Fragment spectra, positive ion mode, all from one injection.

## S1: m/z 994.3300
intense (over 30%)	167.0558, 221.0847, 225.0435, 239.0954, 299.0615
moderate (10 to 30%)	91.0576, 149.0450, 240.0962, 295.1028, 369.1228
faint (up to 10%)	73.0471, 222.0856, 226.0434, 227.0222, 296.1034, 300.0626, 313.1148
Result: Likely siloxane background ion. RT = 427 s

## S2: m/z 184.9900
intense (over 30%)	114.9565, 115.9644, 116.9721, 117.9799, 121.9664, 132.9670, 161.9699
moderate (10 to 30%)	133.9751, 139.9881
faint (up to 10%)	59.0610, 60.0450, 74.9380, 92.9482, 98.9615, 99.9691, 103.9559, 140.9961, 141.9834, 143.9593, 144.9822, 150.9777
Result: Likely inorganic or metal-containing ion. RT = 430 s

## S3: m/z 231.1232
intense (over 30%)	149.0713 [C8H9N2O+ loss of C4H6N2], 150.0663 [C7H8N3O+ loss of C5H7N], 190.0974 [C10H12N3O+ loss of C2H3N], 231.1236 [C12H15N4O+ precursor]
moderate (10 to 30%)	83.0607 [C4H7N2+], 87.9773, 90.9768, 104.0085, 148.0870 [C8H10N3+ loss of C4H5NO], 162.9982, 189.1142 [C10H13N4+ loss of C2H2O]
faint (up to 10%)	105.0039, 107.0608 [C6H7N2+], 118.9490, 121.9725, 124.0866 [C6H10N3+], 136.9594, 147.0137, 165.9629, 167.9622, 184.8893, 190.0589
Result: Tentative composition C12H15N4O+. The call may need more than this one scan. RT = 430 s

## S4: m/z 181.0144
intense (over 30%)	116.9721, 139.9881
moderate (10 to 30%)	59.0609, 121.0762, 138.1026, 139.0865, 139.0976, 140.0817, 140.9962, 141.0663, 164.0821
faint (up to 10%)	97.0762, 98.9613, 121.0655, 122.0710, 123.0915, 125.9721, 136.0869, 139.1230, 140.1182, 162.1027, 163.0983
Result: Probably not a sample metabolite as such: nickel adduct ion, NiC6H9N3+. RT = 430 s

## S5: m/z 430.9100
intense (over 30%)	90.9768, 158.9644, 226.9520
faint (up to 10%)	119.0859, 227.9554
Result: Likely inorganic or metal-containing ion. RT = 431 s

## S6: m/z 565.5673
intense (over 30%)	281.2952 [C18H37N2+], 282.2785 [C18H36NO+], 309.3260 [C20H41N2+], 310.3094 [C20H40NO+]
moderate (10 to 30%)	90.9769, 158.9644, 226.9519, 283.2827, 299.3055 [C18H39N2O+], 311.3136, 327.3371 [C20H43N2O+], 565.5660 [C36H73N2O2+ precursor]
faint (up to 10%)	300.3086, 328.3416
Result: [M+H]+ of C36H72N2O2; probably N-[2-(hexadecanoylamino)ethyl]octadecanamide, CCCCCCCCCCCCCCCCCC(=O)NCCNC(=O)CCCCCCCCCCCCCCC or a near isomer. Likely class: Fatty Acyls. RT = 432 s.
Chance of each structure for C36H72N2O2 [M+H]+: N-[2-(hexadecanoylamino)ethyl]octadecanamide, CCCCCCCCCCCCCCCCCC(=O)NCCNC(=O)CCCCCCCCCCCCCCC, p=0.73; something else, p=0.27

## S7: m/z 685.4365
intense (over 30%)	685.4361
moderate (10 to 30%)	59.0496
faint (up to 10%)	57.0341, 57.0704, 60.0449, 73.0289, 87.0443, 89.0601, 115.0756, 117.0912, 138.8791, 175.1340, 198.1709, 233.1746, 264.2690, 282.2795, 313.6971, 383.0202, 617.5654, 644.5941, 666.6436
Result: Composition C42H63NaO4P+; not identified further. Another ion of the same compound would help confirm this. RT = 432 s

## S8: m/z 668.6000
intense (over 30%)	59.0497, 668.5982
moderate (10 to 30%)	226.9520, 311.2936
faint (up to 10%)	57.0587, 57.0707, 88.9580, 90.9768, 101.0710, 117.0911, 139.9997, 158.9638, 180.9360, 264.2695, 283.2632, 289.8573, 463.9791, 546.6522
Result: Small ions: 101.0710 C4H9N2O+, 59.0497 C3H7O+, 57.0707 C4H9+. RT = 432 s

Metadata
Source: Homo sapiens
Mass spectrometer: Q Exactive
Method: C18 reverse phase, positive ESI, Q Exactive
Time: day 4
Material: feces
Extract: ethanol-water (9:1)
MassIVE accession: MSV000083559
